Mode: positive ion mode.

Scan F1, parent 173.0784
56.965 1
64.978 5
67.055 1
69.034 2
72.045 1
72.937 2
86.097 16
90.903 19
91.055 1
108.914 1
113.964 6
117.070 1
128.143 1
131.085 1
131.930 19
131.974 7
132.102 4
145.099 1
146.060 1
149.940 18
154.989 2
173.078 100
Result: Formula: undetermined. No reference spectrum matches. tR 1649 s.

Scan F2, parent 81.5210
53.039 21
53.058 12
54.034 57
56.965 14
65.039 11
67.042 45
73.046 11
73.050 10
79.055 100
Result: Formula: undetermined. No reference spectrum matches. tR 1657 s.

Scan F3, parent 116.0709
70.066 100 C4H8N+ (CH2O2 lost)
74.097 15
74.938 5
116.071 19 C5H10NO2+ precursor
Result: Likely Proline, O=C(O)C1CCCN1 or a close isomer (C5H9NO2, [M+H]+). Likely class: Carboxylic acids and derivatives. tR 1646 s.
Chance of each structure for C5H9NO2 [M+H]+: Proline, O=C(O)C1CCCN1 (0.40); 2-(prop-1-enylamino)acetic acid, CC=CNCC(=O)O (0.03); not listed (0.57)

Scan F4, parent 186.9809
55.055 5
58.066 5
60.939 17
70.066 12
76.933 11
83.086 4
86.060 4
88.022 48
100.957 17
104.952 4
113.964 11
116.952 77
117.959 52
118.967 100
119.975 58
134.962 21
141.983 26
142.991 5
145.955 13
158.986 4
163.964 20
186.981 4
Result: Likely inorganic or metal-containing ion. tR 1653 s.

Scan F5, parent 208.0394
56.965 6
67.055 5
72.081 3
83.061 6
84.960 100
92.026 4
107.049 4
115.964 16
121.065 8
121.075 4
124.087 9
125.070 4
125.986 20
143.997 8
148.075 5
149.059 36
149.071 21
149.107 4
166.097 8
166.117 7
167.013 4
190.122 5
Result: Small ions: 83.061 C4H7N2+. Formula: undetermined. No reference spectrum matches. tR 1667 s.

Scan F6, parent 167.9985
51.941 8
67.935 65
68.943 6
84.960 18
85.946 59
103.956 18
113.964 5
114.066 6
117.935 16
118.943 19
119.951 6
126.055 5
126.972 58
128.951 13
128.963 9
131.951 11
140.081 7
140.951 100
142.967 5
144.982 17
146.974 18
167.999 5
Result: Likely inorganic or metal-containing ion. tR 1674 s.

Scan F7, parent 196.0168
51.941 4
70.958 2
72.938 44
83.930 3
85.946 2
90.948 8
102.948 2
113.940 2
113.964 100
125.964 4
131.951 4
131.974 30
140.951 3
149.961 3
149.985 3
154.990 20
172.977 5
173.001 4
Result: Likely inorganic or metal-containing ion. tR 1681 s.

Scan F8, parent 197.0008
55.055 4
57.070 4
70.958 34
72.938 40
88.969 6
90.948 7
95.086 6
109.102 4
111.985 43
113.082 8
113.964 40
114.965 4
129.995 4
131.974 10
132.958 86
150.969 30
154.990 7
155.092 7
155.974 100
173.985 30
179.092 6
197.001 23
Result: Likely inorganic or metal-containing ion. tR 1671 s.

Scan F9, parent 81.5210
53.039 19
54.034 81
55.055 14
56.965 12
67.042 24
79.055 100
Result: Formula: undetermined. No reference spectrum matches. tR 1679 s.

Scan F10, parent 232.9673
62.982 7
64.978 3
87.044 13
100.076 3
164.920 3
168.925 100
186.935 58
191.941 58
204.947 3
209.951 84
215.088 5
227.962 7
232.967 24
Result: Likely inorganic or metal-containing ion. tR 1639 s.

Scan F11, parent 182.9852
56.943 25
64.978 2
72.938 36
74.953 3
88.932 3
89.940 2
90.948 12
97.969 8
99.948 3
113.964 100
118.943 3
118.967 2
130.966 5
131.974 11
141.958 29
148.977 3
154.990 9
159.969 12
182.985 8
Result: Likely inorganic or metal-containing ion. tR 1683 s.

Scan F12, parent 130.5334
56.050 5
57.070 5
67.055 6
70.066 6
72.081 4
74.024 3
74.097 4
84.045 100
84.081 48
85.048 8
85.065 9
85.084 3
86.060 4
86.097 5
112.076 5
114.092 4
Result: Formula: undetermined. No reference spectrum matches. tR 1671 s.

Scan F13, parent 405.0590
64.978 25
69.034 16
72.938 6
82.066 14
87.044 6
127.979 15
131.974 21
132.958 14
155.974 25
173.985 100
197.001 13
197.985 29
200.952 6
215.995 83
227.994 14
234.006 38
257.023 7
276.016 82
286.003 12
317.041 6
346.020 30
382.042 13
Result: Losses from the precursor: C5H7NO3 to 276.016. Small ions: 87.044 C4H7O2+, 82.066 C5H8N+, 69.034 C4H5O+. Formula: undetermined. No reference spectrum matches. tR 1650 s.

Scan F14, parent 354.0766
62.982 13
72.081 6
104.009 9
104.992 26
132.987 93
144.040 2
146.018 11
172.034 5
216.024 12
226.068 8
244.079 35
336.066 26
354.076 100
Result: Losses from the precursor: H2O to 336.066. Small ions: 72.081 C4H10N+. Formula: undetermined. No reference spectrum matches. tR 1677 s.

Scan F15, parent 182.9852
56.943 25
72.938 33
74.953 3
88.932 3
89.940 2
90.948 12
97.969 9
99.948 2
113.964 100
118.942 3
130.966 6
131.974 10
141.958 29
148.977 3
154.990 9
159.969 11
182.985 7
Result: Likely inorganic or metal-containing ion. tR 1639 s.

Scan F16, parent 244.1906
55.055 12 C4H7+
57.071 25 C4H9+
58.066 7 C3H8N+
69.070 12 C5H9+
70.066 9 C4H8N+
72.938 6
81.070 9 C6H9+
83.086 6 C6H11+
86.060 8 C4H8NO+
95.086 13 C7H11+
97.101 8 C7H13+
107.086 6 C8H11+
107.967 34
112.051 100
132.102 7 C6H14NO2+
163.148 8 C12H19+ (CH7NO3 lost)
176.066 29
180.175 13 C12H22N+ (CH2O2 + H2O lost)
208.169 8
226.068 6
226.180 88 C13H24NO2+ (H2O lost)
244.189 12 C13H26NO3+ precursor
Result: The ion is C13H26NO3+. tR 1674 s.

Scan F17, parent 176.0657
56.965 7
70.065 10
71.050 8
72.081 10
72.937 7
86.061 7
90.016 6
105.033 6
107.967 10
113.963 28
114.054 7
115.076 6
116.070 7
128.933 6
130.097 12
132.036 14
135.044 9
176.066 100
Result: Formula: undetermined. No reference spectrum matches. tR 1655 s.

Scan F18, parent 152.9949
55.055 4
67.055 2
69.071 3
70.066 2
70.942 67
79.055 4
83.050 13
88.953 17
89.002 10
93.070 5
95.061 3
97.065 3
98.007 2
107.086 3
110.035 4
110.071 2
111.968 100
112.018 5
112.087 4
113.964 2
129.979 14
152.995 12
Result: Formula: undetermined. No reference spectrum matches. tR 1682 s.

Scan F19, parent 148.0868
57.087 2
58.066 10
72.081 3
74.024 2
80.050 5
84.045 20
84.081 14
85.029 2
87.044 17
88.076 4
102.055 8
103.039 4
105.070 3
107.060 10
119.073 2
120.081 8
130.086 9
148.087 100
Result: Small ions: 120.081 C8H10N+, 107.060 C6H7N2+, 105.070 C8H9+, 84.081 C5H10N+, 80.050 C5H6N+, 72.081 C4H10N+, 58.066 C3H8N+. Formula: undetermined. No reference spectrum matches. tR 1676 s.

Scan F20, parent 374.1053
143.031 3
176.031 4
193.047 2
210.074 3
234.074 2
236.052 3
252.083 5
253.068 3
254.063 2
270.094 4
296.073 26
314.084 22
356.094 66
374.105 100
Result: Likely formula C13H21NO10 ([M+Na]+, ion C13H21NNaO10+). tR 1661 s.

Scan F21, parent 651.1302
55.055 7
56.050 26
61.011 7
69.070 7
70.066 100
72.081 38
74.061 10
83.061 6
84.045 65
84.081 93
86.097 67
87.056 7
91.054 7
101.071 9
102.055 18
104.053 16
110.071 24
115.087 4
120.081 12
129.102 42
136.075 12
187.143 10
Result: Small ions: 136.075 C8H10NO+, 129.102 C6H13N2O+, 120.081 C8H10N+, 110.071 C5H8N3+, 102.055 C4H8NO2+, 101.071 C4H9N2O+, 91.054 C7H7+, 87.056 C3H7N2O+, 86.097 C5H12N+, 84.081 C5H10N+, 84.045 C4H6NO+, 83.061 C4H7N2+, 74.061 C3H8NO+, 72.081 C4H10N+, 70.066 C4H8N+, 69.070 C5H9+. Formula: undetermined. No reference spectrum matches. tR 1659 s.

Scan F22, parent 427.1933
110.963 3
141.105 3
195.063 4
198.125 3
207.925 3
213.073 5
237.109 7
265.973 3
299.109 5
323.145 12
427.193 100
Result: Likely formula C19H32O9 ([M+Na]+, ion C19H32NaO9+). tR 1644 s.

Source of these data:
MS platform: Q Exactive Plus
Run details: method: C8 reverse phase, positive mode ddMS2, Q Exactive Plus; run type: blank
Dataset: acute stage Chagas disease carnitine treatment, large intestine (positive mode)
